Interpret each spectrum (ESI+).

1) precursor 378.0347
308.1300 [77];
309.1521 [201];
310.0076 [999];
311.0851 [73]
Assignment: Likely inorganic or metal-containing ion. This scan alone may not settle the call. RT = 1.8 min Collision energy 35.

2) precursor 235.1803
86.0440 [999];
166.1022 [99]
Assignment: Ion formula probably C14H23N2O+. This scan alone may not settle the call. Much of the strong signal is not assigned to this ion. RT = 1.8 min Collision energy 35.

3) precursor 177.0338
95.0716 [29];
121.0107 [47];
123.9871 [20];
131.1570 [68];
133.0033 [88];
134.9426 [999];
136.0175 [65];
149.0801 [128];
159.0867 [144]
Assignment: Likely inorganic or metal-containing ion. This scan alone may not settle the call. RT = 1.8 min Collision energy 35.

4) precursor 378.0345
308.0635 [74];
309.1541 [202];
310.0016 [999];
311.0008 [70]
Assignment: Likely inorganic or metal-containing ion. This scan alone may not settle the call. RT = 1.8 min Collision energy 35.

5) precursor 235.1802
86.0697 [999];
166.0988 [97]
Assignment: Ion formula probably C14H23N2O+. Much of the strong signal is not assigned to this ion. RT = 1.8 min Collision energy 35.

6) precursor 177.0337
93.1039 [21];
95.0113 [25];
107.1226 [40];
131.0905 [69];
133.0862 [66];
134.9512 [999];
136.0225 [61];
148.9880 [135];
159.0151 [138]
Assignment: Likely inorganic or metal-containing ion. This scan alone may not settle the call. RT = 1.8 min Collision energy 35.

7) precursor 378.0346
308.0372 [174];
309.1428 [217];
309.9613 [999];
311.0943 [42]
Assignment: Likely inorganic or metal-containing ion. RT = 1.9 min Collision energy 35.

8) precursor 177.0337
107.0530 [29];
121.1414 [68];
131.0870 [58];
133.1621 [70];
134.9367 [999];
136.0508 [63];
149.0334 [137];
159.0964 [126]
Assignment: Likely inorganic or metal-containing ion. This scan alone may not settle the call. RT = 1.9 min Collision energy 35.

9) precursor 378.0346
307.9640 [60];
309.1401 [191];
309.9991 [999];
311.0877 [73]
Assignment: Likely inorganic or metal-containing ion. This scan alone may not settle the call. RT = 1.9 min Collision energy 35.

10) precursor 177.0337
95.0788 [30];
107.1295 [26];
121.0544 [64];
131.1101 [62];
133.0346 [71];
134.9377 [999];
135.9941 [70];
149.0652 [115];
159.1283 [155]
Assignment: Likely inorganic or metal-containing ion. This scan alone may not settle the call. RT = 1.9 min Collision energy 35.

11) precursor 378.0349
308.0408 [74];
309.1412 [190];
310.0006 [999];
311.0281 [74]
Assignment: Likely inorganic or metal-containing ion. This scan alone may not settle the call. RT = 1.9 min Collision energy 35.

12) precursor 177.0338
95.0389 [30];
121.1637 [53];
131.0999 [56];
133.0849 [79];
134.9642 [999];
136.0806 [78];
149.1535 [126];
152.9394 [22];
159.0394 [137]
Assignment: Likely inorganic or metal-containing ion. This scan alone may not settle the call. RT = 1.9 min Collision energy 35.

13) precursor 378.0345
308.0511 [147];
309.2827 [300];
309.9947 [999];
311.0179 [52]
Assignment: Likely inorganic or metal-containing ion. This scan alone may not settle the call. RT = 2.0 min Collision energy 35.

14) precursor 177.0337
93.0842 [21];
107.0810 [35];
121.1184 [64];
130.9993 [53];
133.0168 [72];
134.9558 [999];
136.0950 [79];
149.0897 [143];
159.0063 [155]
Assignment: Likely inorganic or metal-containing ion. This scan alone may not settle the call. RT = 2.0 min Collision energy 35.

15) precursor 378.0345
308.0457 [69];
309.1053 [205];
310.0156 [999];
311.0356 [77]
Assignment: Likely inorganic or metal-containing ion. This scan alone may not settle the call. RT = 2.0 min Collision energy 35.

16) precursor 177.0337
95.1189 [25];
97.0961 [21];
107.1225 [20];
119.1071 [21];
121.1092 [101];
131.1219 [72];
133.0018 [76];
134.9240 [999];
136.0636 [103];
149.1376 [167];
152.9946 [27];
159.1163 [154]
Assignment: Likely inorganic or metal-containing ion. This scan alone may not settle the call. RT = 2.0 min Collision energy 35.

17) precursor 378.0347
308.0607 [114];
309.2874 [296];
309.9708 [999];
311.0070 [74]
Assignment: Likely inorganic or metal-containing ion. This scan alone may not settle the call. RT = 2.0 min Collision energy 35.

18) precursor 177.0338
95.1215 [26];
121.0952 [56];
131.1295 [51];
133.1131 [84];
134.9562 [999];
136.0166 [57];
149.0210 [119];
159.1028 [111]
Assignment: Likely inorganic or metal-containing ion. This scan alone may not settle the call. RT = 2.0 min Collision energy 35.

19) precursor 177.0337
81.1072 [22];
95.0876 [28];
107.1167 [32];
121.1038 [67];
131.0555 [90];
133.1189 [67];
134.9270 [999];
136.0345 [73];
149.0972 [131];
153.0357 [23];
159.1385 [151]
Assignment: Likely inorganic or metal-containing ion. This scan alone may not settle the call. RT = 2.1 min Collision energy 35.

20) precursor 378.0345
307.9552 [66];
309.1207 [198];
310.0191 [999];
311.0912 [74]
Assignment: Likely inorganic or metal-containing ion. This scan alone may not settle the call. RT = 2.1 min Collision energy 35.

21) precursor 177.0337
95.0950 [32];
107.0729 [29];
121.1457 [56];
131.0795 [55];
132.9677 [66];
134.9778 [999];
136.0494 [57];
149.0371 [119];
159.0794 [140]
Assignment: Likely inorganic or metal-containing ion. This scan alone may not settle the call. RT = 2.1 min Collision energy 35.

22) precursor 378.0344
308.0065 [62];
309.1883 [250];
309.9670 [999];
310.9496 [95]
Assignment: Likely inorganic or metal-containing ion. This scan alone may not settle the call. RT = 2.1 min Collision energy 35.

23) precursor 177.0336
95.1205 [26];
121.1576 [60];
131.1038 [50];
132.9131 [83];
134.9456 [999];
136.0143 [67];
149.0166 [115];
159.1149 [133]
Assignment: Likely inorganic or metal-containing ion. This scan alone may not settle the call. RT = 2.1 min Collision energy 35.

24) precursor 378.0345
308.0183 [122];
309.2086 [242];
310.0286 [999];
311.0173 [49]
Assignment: Likely inorganic or metal-containing ion. This scan alone may not settle the call. RT = 2.2 min Collision energy 35.

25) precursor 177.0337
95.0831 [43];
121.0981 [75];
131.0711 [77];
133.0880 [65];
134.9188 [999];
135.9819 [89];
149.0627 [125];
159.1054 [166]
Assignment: Likely inorganic or metal-containing ion. This scan alone may not settle the call. RT = 2.2 min Collision energy 35.

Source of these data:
Listed for the study as a whole: Jatropha curcas, blank sample
Acquired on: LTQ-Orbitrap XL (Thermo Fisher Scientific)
Sample: dev stage: stage 1 (female flower-buds); isolate: KDRI2022_SE15_JC0001; organism: Jatropha curcas; tissue: fruit
Study: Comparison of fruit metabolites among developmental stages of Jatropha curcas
